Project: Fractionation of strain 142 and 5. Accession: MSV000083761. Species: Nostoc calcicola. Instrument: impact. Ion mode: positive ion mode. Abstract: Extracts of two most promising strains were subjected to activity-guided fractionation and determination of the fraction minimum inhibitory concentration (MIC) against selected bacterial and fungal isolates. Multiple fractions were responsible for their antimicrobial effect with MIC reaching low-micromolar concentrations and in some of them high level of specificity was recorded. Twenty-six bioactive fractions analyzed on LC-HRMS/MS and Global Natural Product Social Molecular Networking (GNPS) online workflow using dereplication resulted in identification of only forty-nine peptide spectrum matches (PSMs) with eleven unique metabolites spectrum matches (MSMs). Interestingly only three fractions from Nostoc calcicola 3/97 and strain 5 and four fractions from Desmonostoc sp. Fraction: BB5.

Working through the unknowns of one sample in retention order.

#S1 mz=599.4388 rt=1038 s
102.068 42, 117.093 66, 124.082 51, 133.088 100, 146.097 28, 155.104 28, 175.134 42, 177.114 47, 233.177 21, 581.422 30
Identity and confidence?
Tentatively PPG (10), CC(O)COC(C)COC(C)COC(C)COC(C)COC(C)COC(C)COC(C)COC(C)COC(C)CO or a related isomer (C30H62O11, [M+H]+). Estimated probability 0.57.
Annotated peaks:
117.093: C6H13O2+

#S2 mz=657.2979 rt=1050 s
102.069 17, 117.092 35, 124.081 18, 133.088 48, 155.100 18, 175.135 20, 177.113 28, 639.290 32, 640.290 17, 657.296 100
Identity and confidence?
Mass differences fit H2O to 639.290.

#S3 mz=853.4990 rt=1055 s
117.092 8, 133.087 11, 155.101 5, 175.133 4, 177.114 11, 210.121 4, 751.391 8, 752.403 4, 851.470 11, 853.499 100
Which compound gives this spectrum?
Not annotated.

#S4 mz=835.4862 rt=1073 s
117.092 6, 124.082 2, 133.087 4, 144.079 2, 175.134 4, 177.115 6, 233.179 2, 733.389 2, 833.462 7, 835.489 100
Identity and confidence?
Unknown.

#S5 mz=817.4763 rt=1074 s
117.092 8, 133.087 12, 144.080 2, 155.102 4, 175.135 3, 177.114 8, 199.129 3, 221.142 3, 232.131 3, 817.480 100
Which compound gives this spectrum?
Unassigned.

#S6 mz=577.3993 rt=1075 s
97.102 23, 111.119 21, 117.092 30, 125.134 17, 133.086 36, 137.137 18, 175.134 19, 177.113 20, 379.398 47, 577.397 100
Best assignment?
Low-mass fragments fit 125.134 C9H17+, 111.119 C8H15+, 97.102 C7H13+. Tentative formulas, best first: C30H57O10+, score 0.15.

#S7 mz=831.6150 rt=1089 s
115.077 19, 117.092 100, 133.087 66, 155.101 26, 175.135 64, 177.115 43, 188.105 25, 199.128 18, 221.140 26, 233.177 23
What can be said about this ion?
Likely formula C42H86O15 ([M+H]+, ion C42H87O15+). Likely class: Organooxygen compounds. Estimated probability 0.78.
Annotated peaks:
115.077: C6H11O2+
117.092: C6H13O2+
Candidates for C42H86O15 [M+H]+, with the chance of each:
CC(O)COC(C)COC(C)COC(C)COC(C)COC(C)COC(C)COC(C)COC(C)COC(C)COC(C)COC(C)COC(C)COC(C)CO, p=0.13
not listed, p=0.87

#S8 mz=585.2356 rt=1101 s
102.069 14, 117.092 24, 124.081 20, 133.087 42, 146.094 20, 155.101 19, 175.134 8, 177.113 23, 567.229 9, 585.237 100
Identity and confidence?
Mass differences fit H2O to 567.229.

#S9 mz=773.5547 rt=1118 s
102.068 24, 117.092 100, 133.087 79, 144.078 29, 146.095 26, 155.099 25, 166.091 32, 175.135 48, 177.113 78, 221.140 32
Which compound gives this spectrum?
Unassigned.

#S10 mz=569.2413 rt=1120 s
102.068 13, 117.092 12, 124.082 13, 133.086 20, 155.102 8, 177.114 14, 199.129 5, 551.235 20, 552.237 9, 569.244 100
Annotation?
Mass differences fit H2O to 551.235.

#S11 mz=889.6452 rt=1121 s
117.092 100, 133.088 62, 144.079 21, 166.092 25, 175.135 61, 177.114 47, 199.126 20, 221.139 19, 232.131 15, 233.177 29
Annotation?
Likely formula C45H92O16 ([M+H]+, ion C45H93O16+). This scan alone may not settle the call. Estimated probability 0.73.
Annotated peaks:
117.092: C6H13O2+
Candidates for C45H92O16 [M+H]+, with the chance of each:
CC(O)COC(C)COC(C)COC(C)COC(C)COC(C)COC(C)COC(C)COC(C)COC(C)COC(C)COC(C)COC(C)COC(C)COC(C)CO, p=0.29
not listed, p=0.71

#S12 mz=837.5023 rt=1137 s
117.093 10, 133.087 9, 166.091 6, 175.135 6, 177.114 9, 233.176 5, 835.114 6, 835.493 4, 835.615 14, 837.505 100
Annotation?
No confident match or formula.

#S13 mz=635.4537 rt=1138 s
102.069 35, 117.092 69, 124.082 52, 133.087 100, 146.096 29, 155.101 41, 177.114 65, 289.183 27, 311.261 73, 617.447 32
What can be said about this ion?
Mass differences fit H2O to 617.447.

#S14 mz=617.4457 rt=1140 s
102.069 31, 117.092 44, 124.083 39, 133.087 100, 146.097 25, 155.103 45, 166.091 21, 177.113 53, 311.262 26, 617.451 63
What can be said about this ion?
Not annotated.

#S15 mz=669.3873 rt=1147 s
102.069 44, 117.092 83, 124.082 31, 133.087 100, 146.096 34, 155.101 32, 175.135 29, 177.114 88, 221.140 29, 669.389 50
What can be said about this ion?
Unassigned.

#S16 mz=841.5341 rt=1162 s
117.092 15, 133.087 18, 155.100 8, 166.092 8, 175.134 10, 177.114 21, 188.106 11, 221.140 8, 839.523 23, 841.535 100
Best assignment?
No annotation.

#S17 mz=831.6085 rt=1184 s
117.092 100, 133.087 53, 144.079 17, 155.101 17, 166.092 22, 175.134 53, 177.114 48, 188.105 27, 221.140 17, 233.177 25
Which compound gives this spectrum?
Likely formula C42H86O15 ([M+H]+, ion C42H87O15+). Likely class: Organooxygen compounds. Estimated probability 0.79.
Annotated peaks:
117.092: C6H13O2+
Candidates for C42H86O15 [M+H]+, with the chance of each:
CC(O)COC(C)COC(C)COC(C)COC(C)COC(C)COC(C)COC(C)COC(C)COC(C)COC(C)COC(C)COC(C)COC(C)CO, p=0.13
not listed, p=0.87

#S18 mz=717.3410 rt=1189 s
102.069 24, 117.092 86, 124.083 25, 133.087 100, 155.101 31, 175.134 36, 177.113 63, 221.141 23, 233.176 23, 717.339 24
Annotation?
Not annotated.

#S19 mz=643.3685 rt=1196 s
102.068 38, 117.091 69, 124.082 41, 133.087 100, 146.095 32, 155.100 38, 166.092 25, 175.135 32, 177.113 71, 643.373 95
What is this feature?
Not annotated.

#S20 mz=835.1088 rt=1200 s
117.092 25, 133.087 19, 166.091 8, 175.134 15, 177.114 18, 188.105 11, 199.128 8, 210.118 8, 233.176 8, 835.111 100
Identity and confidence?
Unassigned.

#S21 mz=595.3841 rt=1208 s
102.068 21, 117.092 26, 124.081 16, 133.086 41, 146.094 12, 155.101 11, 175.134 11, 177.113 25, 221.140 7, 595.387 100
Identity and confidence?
No confident match or formula.

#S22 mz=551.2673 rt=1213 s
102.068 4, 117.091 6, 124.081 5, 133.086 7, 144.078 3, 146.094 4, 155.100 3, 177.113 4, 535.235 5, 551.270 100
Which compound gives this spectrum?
Not annotated.

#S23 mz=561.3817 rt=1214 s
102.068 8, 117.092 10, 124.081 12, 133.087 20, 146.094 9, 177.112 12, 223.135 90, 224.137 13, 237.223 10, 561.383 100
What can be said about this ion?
No annotation.

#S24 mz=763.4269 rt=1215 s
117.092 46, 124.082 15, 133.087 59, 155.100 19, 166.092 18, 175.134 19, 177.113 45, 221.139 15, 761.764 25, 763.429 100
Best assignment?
Unassigned.

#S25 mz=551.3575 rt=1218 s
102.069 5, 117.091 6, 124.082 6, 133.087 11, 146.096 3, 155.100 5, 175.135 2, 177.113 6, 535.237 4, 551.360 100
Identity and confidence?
Likely formula C29H52O8 ([M+Na]+, ion C29H52NaO8+). Another ion of the same compound would help confirm this. Estimated probability 0.74.
Annotated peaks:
117.091: C6H13O2+
551.360: precursor

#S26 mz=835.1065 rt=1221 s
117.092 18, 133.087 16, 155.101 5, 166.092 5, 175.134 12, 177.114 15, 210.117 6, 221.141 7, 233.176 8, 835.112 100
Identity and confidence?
Not annotated.

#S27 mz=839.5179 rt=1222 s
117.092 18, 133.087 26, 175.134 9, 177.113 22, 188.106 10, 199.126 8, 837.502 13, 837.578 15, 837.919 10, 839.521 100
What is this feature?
Unknown.

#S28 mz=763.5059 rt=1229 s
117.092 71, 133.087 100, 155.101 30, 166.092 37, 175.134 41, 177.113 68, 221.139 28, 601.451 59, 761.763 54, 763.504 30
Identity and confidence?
Mass differences fit C6H10O5 to 601.451.

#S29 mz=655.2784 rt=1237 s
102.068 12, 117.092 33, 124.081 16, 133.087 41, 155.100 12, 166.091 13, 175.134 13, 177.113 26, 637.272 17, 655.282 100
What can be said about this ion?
Mass differences fit H2O to 637.272.

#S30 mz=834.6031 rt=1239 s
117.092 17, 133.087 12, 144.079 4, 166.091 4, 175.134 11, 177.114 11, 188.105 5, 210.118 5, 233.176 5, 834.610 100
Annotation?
No confident match or formula.

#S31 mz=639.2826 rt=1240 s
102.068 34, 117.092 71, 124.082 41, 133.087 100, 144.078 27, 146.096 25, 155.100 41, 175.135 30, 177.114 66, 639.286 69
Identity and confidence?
Tentative formulas, best first: C28H48O14P+, score 0.76. The first would be C28H47O14P as [M+H]+.

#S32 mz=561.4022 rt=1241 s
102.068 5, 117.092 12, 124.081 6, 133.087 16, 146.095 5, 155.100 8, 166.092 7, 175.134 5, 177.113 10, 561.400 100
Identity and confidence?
Tentatively Octaethylene glycol monododecyl ether, CCCCCCCCCCCCOCCOCCOCCOCCOCCOCCOCCOCCO or a related isomer (C28H58O9, [M+Na]+). Estimated probability 0.51.
Annotated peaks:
117.092: C6H13O2+
561.400: precursor
Candidates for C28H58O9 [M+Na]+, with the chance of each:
Octaethylene glycol monododecyl ether, CCCCCCCCCCCCOCCOCCOCCOCCOCCOCCOCCOCCO, p=0.51
not listed, p=0.49

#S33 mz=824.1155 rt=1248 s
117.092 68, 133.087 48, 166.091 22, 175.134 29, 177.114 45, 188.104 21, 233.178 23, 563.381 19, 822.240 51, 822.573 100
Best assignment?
No confident match or formula.

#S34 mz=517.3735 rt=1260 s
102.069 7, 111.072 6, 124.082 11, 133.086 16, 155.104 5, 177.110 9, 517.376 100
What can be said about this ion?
Best ion formula, uncertain: C26H54NaO8+. Another ion of the same compound would help confirm this.
